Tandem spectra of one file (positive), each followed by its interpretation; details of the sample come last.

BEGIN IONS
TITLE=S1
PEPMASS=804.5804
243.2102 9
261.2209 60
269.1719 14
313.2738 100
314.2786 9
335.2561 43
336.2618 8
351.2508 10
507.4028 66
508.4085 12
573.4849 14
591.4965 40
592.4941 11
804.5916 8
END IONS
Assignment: Not annotated. Retention 14.7 min.

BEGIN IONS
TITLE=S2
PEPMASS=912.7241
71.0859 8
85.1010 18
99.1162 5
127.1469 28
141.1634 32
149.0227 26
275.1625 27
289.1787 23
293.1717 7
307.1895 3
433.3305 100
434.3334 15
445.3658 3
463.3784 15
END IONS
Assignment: By mass alone: 141.1634 C10H21+, 127.1469 C9H19+, 85.1010 C6H13+, 71.0859 C5H11+. Retention 16.2 min.

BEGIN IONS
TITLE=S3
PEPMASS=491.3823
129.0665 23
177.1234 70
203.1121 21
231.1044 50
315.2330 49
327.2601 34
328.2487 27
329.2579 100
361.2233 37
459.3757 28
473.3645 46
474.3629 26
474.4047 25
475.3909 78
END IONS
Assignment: Ion formula probably C32H52NaO2+. This ion alone may not settle the call. Retention 16.1 min.

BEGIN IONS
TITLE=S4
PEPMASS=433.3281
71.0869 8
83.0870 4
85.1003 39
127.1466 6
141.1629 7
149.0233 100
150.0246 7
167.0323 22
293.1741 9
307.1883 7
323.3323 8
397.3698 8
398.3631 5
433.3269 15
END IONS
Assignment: Likely formula C27H44O4 ([M+H]+, ion C27H45O4+). Class: Benzene and substituted derivatives. Confidence 0.95. Retention 15.7 min.
Peak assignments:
- m/z 433.3269 C27H45O4+ (precursor)
- m/z 307.1883 C18H27O4+
- m/z 293.1741 C17H25O4+
- m/z 167.0323 C8H7O4+
- m/z 149.0233 C8H5O3+
- m/z 141.1629 C10H21+
- m/z 127.1466 C9H19+
- m/z 85.1003 C6H13+
Possible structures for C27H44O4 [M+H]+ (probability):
- 2-O-decyl 1-O-nonyl benzene-1,2-dicarboxylate, CCCCCCCCCCOC(=O)c1ccccc1C(=O)OCCCCCCCCC (0.30)
- CC(C)CCCCCCCOC(=O)c1ccccc1C(=O)OCCCCCCC(C)C (0.03)
- CC(CCCOC(=O)c1ccccc1C(=O)OCCC(C)CC(C)(C)C)CC(C)(C)C (in silico) (0.03)
- not listed (0.64)

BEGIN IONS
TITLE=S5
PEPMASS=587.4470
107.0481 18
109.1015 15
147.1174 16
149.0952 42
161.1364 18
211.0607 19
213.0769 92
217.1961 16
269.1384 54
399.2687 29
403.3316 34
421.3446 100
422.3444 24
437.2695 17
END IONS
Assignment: By mass alone: 109.1015 C8H13+. Retention 15.3 min.

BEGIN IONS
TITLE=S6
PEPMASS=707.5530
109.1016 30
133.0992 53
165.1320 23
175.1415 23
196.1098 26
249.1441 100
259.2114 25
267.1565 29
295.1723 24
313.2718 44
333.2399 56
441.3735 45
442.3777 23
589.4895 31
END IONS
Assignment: Ion formula probably C41H75N2O7+. This ion alone may not settle the call. Retention 16.2 min.

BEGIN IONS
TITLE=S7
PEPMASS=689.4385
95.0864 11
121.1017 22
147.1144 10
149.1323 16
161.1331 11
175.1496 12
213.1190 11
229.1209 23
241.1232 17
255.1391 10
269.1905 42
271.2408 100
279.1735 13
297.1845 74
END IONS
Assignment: No confident match or formula. Retention 15.3 min.

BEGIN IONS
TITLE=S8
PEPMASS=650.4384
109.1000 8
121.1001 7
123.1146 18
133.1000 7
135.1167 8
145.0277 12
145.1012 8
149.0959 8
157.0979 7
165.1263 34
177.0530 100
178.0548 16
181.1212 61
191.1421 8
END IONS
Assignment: Ion formula probably C40H60NO6+. Confidence 0.54. Retention 14.5 min.
Peak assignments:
- m/z 191.1421 C13H19O+
- m/z 181.1212 C11H17O2+
- m/z 177.0530 C10H9O3+
- m/z 165.1263 C11H17O+
- m/z 149.0959 C10H13O+
- m/z 145.1012 C11H13+
- m/z 145.0277 C9H5O2+
- m/z 135.1167 C10H15+
- m/z 109.1000 C8H13+

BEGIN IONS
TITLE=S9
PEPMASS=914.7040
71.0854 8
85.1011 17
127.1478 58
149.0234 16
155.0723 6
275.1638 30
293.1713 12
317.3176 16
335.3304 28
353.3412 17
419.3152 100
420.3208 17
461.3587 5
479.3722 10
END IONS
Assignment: By mass alone: 127.1478 C9H19+, 85.1011 C6H13+, 71.0854 C5H11+. Retention 15.3 min.

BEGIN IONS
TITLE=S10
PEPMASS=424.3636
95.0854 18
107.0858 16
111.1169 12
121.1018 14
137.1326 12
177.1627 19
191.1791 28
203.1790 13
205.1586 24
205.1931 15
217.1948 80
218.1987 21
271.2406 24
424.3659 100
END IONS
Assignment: By mass alone: 137.1326 C10H17+, 111.1169 C8H15+, 107.0858 C8H11+, 95.0854 C7H11+. Retention 15.2 min.

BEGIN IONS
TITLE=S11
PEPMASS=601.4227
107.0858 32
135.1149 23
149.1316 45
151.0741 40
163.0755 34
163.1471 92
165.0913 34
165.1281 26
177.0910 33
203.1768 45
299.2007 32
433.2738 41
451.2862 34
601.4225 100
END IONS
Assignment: Ion formula probably C40H57O4+. Confidence 0.81. Retention 15.1 min.
Peak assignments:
- m/z 601.4225 C40H57O4+ (precursor)
- m/z 433.2738 C29H37O3+
- m/z 299.2007 C20H27O2+
- m/z 177.0910 C11H13O2+
- m/z 163.1471 C12H19+
- m/z 163.0755 C10H11O2+
- m/z 151.0741 C9H11O2+
- m/z 107.0858 C8H11+

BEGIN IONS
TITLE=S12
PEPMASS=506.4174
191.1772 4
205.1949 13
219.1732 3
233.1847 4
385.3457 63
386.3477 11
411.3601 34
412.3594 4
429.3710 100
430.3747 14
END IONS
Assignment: Ion formula probably C31H56NO4+. Confidence 0.79. Retention 16.0 min.
Peak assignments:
- m/z 429.3710 C29H49O2+ (loss of C2H7NO2)
- m/z 411.3601 C29H47O+ (loss of C2H9NO3)
- m/z 385.3457 C27H45O+
- m/z 205.1949 C15H25+

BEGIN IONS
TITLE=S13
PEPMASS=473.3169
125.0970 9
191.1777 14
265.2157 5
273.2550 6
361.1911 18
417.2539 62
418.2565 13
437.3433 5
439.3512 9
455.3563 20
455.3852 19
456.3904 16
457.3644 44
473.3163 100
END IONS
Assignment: Neutral losses: C4H8 to 417.2539. Retention 14.5 min.

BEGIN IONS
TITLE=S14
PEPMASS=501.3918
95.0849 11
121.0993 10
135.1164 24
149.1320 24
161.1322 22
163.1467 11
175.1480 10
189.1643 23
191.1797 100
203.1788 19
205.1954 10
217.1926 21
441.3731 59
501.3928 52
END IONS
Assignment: Ion formula C32H53O4+; adduct and structure open. Confidence 1.00. Retention 15.4 min.
Peak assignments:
- m/z 501.3928 C32H53O4+ (precursor)
- m/z 441.3731 C30H49O2+ (loss of C2H4O2)
- m/z 217.1926 C16H25+
- m/z 203.1788 C15H23+
- m/z 175.1480 C13H19+
- m/z 163.1467 C12H19+
- m/z 135.1164 C10H15+
- m/z 95.0849 C7H11+

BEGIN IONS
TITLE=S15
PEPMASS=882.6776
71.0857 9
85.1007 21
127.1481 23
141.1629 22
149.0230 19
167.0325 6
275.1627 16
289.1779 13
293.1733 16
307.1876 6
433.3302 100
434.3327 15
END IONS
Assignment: Tentatively CCCCCCCCCCOC(=O)c1ccccc1C(=O)OCCC(C)CC(C)(C)C or a related isomer (C27H44O4, [2M+NH4]+). This ion alone may not settle the call. Confidence 0.52. Retention 15.8 min.
Peak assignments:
- m/z 433.3302 C27H45O4+
- m/z 307.1876 C18H27O4+
- m/z 293.1733 C17H25O4+
- m/z 289.1779 C18H25O3+
- m/z 275.1627 C17H23O3+
- m/z 167.0325 C8H7O4+
- m/z 149.0230 C8H5O3+
- m/z 141.1629 C10H21+
- m/z 127.1481 C9H19+
- m/z 85.1007 C6H13+
- m/z 71.0857 C5H11+

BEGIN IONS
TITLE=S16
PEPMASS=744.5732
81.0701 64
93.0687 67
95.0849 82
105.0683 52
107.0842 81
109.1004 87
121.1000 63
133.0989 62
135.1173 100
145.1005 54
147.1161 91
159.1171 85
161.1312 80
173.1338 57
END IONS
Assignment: Ion formula probably C45H78NO7+. Confidence 0.67. Retention 13.8 min.
Peak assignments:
- m/z 147.1161 C11H15+
- m/z 145.1005 C11H13+
- m/z 109.1004 C8H13+
- m/z 107.0842 C8H11+
- m/z 105.0683 C8H9+
- m/z 95.0849 C7H11+
- m/z 93.0687 C7H9+
- m/z 81.0701 C6H9+

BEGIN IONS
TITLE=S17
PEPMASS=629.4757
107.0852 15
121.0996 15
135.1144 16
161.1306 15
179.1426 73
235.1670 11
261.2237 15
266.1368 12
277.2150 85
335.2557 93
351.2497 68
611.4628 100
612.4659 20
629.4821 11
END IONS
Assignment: Likely formula C39H64O6 ([M+H]+, ion C39H65O6+). Confidence 0.88. Retention 13.6 min.
Peak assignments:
- m/z 611.4628 C39H63O5+ (loss of H2O)
- m/z 351.2497 C21H35O4+
- m/z 335.2557 C21H35O3+
- m/z 277.2150 C18H29O2+
- m/z 235.1670 C15H23O2+
- m/z 179.1426 C12H19O+
- m/z 107.0852 C8H11+

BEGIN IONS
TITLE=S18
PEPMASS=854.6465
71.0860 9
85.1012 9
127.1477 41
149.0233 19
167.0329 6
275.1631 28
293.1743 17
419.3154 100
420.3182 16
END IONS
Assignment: [2M+NH4]+ of C26H42O4; probably Diisononyl phthalate, CC(C)CCCCCCOC(=O)c1ccccc1C(=O)OCCCCCCC(C)C or a near isomer. This ion alone may not settle the call. Confidence 0.71. Retention 15.2 min.
Peak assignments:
- m/z 293.1743 C17H25O4+
- m/z 275.1631 C17H23O3+
- m/z 167.0329 C8H7O4+
- m/z 149.0233 C8H5O3+
- m/z 127.1477 C9H19+
- m/z 85.1012 C6H13+
- m/z 71.0860 C5H11+

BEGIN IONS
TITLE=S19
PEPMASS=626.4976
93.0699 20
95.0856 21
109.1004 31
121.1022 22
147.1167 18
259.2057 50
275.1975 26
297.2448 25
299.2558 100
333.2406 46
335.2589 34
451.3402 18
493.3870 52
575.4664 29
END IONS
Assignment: Ion formula probably C36H68NO7+. Confidence 0.72. Retention 15.7 min.
Peak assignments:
- m/z 493.3870 C30H53O5+
- m/z 451.3402 C27H47O5+
- m/z 335.2589 C24H33N+•
- m/z 333.2406 C21H33O3+
- m/z 299.2558 C18H35O3+
- m/z 297.2448 C21H31N+•
- m/z 275.1975 C18H27O2+
- m/z 259.2057 C18H27O+
- m/z 147.1167 C11H15+
- m/z 109.1004 C8H13+
- m/z 95.0856 C7H11+
- m/z 93.0699 C7H9+

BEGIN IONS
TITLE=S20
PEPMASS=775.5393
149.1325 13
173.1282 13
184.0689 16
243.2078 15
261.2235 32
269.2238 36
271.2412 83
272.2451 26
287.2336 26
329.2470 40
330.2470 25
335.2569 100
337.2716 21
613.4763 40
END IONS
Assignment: No confident match or formula. Retention 15.5 min.

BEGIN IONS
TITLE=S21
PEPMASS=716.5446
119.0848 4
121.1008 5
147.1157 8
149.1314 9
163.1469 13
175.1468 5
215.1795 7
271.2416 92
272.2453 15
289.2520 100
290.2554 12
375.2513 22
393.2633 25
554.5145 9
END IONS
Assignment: Ion formula probably C43H74NO7+. Confidence 0.53. Retention 15.0 min.
Peak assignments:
- m/z 554.5145 C34H68NO4+
- m/z 375.2513 C23H35O4+
- m/z 289.2520 C20H33O+
- m/z 271.2416 C20H31+
- m/z 215.1795 C16H23+
- m/z 175.1468 C13H19+
- m/z 163.1469 C12H19+
- m/z 147.1157 C11H15+
- m/z 119.0848 C9H11+

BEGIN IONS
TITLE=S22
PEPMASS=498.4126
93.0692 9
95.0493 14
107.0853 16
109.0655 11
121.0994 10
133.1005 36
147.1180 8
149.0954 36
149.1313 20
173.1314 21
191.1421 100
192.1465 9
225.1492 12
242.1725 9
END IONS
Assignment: Candidate ion formulas, none certain: C29H56NO5+ (score 0.76, explains 82%). If C29H56NO5+: peaks explained: 242.1725 C13H24NO3+, 191.1421 C13H19O+, 173.1314 C13H17+, 149.0954 C10H13O+, 107.0853 C8H11+, 95.0493 C6H7O+, 93.0692 C7H9+. Retention 14.7 min.

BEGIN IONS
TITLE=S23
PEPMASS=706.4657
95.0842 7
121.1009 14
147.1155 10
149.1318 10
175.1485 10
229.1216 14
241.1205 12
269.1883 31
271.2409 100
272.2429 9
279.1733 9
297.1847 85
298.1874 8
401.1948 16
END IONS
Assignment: By mass alone: 147.1155 C11H15+, 95.0842 C7H11+. Candidate ion formulas, none certain: C36H69NO10P+ (score 0.08, explains 96%). Retention 15.3 min.

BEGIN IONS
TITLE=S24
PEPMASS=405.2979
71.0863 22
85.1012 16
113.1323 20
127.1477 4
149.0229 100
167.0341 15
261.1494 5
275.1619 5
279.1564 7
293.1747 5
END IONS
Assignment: Tentatively 2-O-(6-methylheptyl) 1-O-nonyl benzene-1,2-dicarboxylate, CCCCCCCCCOC(=O)c1ccccc1C(=O)OCCCCCC(C)C or a related isomer (C25H40O4, [M+H]+). Confidence 0.52. Retention 14.6 min.
Peak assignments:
- m/z 293.1747 C17H25O4+
- m/z 279.1564 C16H23O4+
- m/z 275.1619 C17H23O3+
- m/z 149.0229 C8H5O3+
- m/z 127.1477 C9H19+
- m/z 113.1323 C8H17+
- m/z 85.1012 C6H13+

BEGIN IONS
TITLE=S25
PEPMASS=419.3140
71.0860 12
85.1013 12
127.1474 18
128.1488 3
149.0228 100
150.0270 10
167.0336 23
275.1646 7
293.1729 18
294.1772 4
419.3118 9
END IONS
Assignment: Tentatively Diisononyl phthalate, CC(C)CCCCCCOC(=O)c1ccccc1C(=O)OCCCCCCC(C)C or a related isomer (C26H42O4, [M+H]+). Class: Benzene and substituted derivatives. Confidence 0.55. Retention 15.0 min.
Peak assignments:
- m/z 419.3118 C26H43O4+ (precursor)
- m/z 293.1729 C17H25O4+
- m/z 167.0336 C8H7O4+
- m/z 149.0228 C8H5O3+
- m/z 127.1474 C9H19+
- m/z 85.1013 C6H13+
- m/z 71.0860 C5H11+
Possible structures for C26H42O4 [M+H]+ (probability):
- Diisononyl phthalate, CC(C)CCCCCCOC(=O)c1ccccc1C(=O)OCCCCCCC(C)C (0.55)
- Bis(3,5,5-trimethylhexyl) phthalate, CC(CCOC(=O)c1ccccc1C(=O)OCCC(C)CC(C)(C)C)CC(C)(C)C (0.08)
- not listed (0.37)

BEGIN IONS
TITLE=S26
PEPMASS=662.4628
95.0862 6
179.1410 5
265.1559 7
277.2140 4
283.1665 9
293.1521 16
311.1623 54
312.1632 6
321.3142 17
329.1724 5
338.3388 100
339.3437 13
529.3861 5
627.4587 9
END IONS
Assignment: Candidate ion formulas, none certain: C35H68NO8S+ (score 0.26, explains 83%). Retention 14.1 min.

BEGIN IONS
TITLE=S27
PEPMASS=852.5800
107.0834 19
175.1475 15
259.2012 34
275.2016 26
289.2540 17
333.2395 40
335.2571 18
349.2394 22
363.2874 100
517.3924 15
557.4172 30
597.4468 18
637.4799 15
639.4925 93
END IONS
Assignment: Unknown. Retention 13.8 min.

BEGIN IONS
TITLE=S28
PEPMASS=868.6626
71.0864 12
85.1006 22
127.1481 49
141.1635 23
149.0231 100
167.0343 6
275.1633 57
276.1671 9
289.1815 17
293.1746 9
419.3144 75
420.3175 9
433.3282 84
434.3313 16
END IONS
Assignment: By mass alone: 141.1635 C10H21+, 127.1481 C9H19+, 85.1006 C6H13+. Retention 16.0 min.

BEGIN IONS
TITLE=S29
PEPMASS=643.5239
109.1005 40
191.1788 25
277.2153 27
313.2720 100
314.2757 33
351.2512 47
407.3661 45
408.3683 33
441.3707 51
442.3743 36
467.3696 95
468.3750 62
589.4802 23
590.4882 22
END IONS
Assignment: Ion formula probably C36H71N2O7+. This ion alone may not settle the call. Confidence 0.68. Retention 15.8 min.
Peak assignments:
- m/z 467.3696 C28H51O5+
- m/z 351.2512 C21H35O4+
- m/z 313.2720 C19H37O3+
- m/z 277.2153 C18H29O2+
- m/z 191.1788 C14H23+
- m/z 109.1005 C8H13+

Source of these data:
Organism or sample type: Euphorbia lathyris
Mass spectrometer: Maxis II q-TOF
Study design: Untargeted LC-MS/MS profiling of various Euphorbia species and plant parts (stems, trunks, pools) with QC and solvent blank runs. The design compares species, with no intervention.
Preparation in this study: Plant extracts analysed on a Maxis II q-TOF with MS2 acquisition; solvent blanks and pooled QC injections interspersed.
Project: Various plant parts
Accession: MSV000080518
